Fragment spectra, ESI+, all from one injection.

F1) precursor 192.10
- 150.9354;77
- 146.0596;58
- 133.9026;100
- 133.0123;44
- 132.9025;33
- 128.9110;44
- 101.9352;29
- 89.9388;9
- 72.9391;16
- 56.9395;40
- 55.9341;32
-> Likely inorganic or metal-containing ion. This scan alone may not settle the call. Estimated probability 0.78. tR 250 s.

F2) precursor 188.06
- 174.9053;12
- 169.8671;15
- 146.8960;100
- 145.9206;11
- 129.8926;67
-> Likely inorganic or metal-containing ion. Estimated probability 0.80. tR 252 s.

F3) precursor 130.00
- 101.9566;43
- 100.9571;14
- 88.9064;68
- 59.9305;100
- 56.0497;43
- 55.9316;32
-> Likely inorganic or metal-containing ion. Estimated probability 0.80. tR 250 s.

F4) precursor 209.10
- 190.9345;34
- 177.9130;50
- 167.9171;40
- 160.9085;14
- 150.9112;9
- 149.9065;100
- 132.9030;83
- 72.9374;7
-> Likely inorganic or metal-containing ion. Estimated probability 0.80. tR 248 s.

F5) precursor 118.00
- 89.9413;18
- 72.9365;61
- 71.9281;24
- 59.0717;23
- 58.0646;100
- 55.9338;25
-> Likely inorganic or metal-containing ion. Estimated probability 0.80. tR 250 s.

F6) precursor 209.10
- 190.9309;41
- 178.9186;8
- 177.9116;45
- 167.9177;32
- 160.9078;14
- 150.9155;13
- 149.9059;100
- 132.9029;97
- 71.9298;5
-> Likely inorganic or metal-containing ion. Estimated probability 0.80. tR 253 s.

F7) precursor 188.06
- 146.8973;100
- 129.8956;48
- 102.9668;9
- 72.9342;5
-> Likely inorganic or metal-containing ion. Estimated probability 0.80. tR 249 s.

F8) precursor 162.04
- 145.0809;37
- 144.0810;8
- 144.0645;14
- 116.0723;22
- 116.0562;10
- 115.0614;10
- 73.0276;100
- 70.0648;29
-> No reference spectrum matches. No confident formula. tR 249 s.

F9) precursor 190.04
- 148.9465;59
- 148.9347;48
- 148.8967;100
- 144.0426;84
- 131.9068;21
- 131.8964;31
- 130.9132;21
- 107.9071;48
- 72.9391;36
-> Likely inorganic or metal-containing ion. Estimated probability 0.80. tR 249 s.

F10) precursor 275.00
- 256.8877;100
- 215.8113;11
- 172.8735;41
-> Likely inorganic or metal-containing ion. This scan alone may not settle the call. Estimated probability 0.78. tR 249 s.

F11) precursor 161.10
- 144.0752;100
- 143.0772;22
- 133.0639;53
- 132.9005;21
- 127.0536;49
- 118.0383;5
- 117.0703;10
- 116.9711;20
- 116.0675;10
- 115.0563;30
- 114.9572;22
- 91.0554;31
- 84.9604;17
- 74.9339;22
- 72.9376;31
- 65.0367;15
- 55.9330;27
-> Likely inorganic or metal-containing ion. This scan alone may not settle the call. Estimated probability 0.78. tR 253 s.

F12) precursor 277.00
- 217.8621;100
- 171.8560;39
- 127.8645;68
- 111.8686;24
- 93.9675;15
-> Likely inorganic or metal-containing ion. This scan alone may not settle the call. Estimated probability 0.78. tR 248 s.

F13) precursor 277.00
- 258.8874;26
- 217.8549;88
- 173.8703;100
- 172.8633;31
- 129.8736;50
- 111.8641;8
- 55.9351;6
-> Likely inorganic or metal-containing ion. This scan alone may not settle the call. Estimated probability 0.78. tR 250 s.

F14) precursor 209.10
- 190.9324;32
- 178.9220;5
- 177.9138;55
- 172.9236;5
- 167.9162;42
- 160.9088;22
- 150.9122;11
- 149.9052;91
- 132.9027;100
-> Likely inorganic or metal-containing ion. Estimated probability 0.80. tR 251 s.

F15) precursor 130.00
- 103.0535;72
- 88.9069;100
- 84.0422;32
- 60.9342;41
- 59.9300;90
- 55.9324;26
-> Likely inorganic or metal-containing ion. Estimated probability 0.80. tR 248 s.

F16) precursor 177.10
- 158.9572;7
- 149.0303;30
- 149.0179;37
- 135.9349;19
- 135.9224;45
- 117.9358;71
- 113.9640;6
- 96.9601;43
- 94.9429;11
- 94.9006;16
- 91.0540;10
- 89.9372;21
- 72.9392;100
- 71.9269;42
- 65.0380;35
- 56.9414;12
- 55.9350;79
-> Likely inorganic or metal-containing ion. Estimated probability 0.80. tR 247 s.

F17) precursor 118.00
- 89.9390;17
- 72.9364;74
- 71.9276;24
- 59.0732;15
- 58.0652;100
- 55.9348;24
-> Likely inorganic or metal-containing ion. Estimated probability 0.80. tR 248 s.

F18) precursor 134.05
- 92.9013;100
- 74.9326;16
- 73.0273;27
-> Likely inorganic or metal-containing ion. This scan alone may not settle the call. Estimated probability 0.78. tR 252 s.

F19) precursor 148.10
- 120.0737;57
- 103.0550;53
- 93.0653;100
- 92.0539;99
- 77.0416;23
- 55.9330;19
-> Likely inorganic or metal-containing ion. This scan alone may not settle the call. Estimated probability 0.75. tR 252 s.

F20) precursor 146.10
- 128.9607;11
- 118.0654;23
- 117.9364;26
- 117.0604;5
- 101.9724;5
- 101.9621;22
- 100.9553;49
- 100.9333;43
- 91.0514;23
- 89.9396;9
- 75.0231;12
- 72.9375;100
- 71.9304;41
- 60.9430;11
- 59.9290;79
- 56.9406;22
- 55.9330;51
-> Likely inorganic or metal-containing ion. Estimated probability 0.80. tR 252 s.

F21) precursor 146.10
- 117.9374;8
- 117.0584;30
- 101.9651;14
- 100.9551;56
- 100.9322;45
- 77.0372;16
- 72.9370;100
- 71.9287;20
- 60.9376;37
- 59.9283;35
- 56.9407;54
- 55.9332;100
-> Likely inorganic or metal-containing ion. Estimated probability 0.80. tR 250 s.

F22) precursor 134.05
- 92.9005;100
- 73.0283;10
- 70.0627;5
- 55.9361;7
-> Likely inorganic or metal-containing ion. This scan alone may not settle the call. Estimated probability 0.78. tR 249 s.

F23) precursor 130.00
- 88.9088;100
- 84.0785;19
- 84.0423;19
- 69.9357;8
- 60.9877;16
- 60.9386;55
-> Likely inorganic or metal-containing ion. This scan alone may not settle the call. Estimated probability 0.78. tR 253 s.

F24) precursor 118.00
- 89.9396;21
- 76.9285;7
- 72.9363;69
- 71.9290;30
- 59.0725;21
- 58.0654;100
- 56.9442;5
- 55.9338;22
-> Likely inorganic or metal-containing ion. Estimated probability 0.80. tR 253 s.

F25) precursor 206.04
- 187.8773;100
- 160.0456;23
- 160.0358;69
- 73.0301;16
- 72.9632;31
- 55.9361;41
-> Likely siloxane background ion. This scan alone may not settle the call. Estimated probability 0.93. tR 249 s.

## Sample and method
MS platform: ABI Sciex 5600 TripleTOF
Run type: standard
Sample: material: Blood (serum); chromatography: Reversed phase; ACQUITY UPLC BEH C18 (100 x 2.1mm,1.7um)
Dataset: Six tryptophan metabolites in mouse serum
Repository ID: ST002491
